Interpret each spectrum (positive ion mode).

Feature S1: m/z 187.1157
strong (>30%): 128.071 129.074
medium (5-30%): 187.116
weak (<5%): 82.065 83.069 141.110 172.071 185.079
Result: Ion formula C9H16NO3+; adduct and structure open. The selected precursor is its M+1 isotope peak. CE 30.

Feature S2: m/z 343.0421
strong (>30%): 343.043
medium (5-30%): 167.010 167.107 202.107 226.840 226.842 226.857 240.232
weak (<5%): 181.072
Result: Ion formula C12H16KO9+; adduct and structure open. Another ion of the same compound would help confirm this. CE 30.

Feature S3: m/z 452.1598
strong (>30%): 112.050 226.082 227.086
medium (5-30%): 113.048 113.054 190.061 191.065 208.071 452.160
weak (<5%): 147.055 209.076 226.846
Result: Ranked ion formulas (unconfirmed): C19H26N5O6S+, score 0.23. Low-mass fragments fit 112.050 C4H6N3O+. CE 30.

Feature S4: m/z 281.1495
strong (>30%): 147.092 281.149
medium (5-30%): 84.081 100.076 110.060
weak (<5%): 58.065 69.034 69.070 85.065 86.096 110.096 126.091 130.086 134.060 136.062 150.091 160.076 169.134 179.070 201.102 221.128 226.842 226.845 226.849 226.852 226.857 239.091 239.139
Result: Tentative composition C14H21N2O4+. CE 30.
Peak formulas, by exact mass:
281.149 C14H21N2O4+ precursor
201.102 C12H13N2O+
179.070 C10H11O3+
150.091 C9H12NO+
147.092 C9H11N2+
130.086 C6H12NO2+
126.091 C7H12NO+
110.060 C6H8NO+
100.076 C5H10NO+
86.096 C5H12N+
84.081 C5H10N+
58.065 C3H8N+

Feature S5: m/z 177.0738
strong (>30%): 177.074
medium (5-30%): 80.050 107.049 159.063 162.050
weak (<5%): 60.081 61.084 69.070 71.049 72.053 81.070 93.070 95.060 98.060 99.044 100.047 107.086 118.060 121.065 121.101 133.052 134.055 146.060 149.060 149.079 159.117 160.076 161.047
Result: Ion formula C10H10NO2+; adduct and structure open. The selected precursor is its M+1 isotope peak. CE 30.

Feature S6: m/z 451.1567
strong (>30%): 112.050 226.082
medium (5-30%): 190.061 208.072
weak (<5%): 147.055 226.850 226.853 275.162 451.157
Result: Tentatively Ancitabine, N=c1ccn2c(n1)OC1C(O)C(CO)OC12 (C9H11N3O4, [2M+H]+). Another ion of the same compound would help confirm this. CE 30.
Peak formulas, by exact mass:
451.157 C18H23N6O8+ precursor
226.082 C9H12N3O4+
208.072 C9H10N3O3+
190.061 C9H8N3O2+
147.055 C8H7N2O+
112.050 C4H6N3O+

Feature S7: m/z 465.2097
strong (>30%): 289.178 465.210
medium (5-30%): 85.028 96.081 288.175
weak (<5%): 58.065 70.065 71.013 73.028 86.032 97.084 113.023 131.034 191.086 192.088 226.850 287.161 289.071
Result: Neutral losses: C6H8O6 to 289.178. Low-mass fragments fit 96.081 C6H10N+, 85.028 C4H5O2+. CE 30.

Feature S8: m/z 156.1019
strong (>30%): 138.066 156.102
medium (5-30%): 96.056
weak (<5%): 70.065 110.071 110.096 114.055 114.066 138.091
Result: Ion C8H14NO2+, likely [M+H]+ of C8H13NO2; structure open. CE 30.

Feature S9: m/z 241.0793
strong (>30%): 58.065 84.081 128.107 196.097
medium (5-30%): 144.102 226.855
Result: Low-mass fragments fit 144.102 C7H14NO2+, 84.081 C5H10N+, 58.065 C3H8N+. Commonly read as 84.081 (lysine or pipecolate immonium), though other structures fit. CE 30.

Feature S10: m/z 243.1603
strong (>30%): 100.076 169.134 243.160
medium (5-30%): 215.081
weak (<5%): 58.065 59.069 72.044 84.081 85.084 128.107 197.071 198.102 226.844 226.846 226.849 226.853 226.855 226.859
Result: Low-mass fragments fit 84.081 C5H10N+, 58.065 C3H8N+. CE 30.

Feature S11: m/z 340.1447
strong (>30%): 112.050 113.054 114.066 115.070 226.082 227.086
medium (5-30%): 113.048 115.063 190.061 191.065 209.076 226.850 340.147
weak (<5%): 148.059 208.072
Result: Ranked ion formulas (unconfirmed): C22H18N3O+, score 0.08. Low-mass fragments fit 114.066 C4H8N3O+, 112.050 C4H6N3O+. CE 30.

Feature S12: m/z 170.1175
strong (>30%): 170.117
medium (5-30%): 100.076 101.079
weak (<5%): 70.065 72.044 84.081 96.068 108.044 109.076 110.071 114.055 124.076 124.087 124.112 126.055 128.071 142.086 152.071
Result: Ion formula C9H16NO2+; adduct and structure open. CE 30.
Peak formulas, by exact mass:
170.117 C9H16NO2+ precursor
142.086 C7H12NO2+
128.071 C6H10NO2+
126.055 C6H8NO2+
124.112 C8H14N+
124.076 C7H10NO+
114.055 C5H8NO2+
108.044 C6H6NO+
100.076 C5H10NO+
84.081 C5H10N+
72.044 C3H6NO+
70.065 C4H8N+

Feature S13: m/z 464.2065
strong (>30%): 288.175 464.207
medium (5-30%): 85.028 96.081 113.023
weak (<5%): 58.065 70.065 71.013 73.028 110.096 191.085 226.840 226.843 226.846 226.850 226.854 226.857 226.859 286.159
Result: Tentative composition C27H30NO6+. CE 30.
Peak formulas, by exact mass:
464.207 C27H30NO6+ precursor
288.175 C21H22N+
191.085 C15H11+
113.023 C5H5O3+
96.081 C6H10N+
85.028 C4H5O2+

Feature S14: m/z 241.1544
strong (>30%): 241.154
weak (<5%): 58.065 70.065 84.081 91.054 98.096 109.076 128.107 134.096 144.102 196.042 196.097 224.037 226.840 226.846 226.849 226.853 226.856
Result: Tentative composition C12H21N2O3+. CE 30.
Peak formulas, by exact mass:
241.154 C12H21N2O3+ precursor
196.097 C10H14NO3+
144.102 C7H14NO2+
134.096 C9H12N+
128.107 C7H14NO+
109.076 C6H9N2+
98.096 C6H12N+
91.054 C7H7+
84.081 C5H10N+
70.065 C4H8N+
58.065 C3H8N+

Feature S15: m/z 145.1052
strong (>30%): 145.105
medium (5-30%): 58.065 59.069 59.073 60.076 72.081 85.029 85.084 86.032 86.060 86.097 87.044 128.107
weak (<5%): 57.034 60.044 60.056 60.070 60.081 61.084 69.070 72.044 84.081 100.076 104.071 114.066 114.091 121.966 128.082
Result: Ion formula C7H14NO2+; adduct and structure open. The selected precursor is its M+1 isotope peak. CE 30.
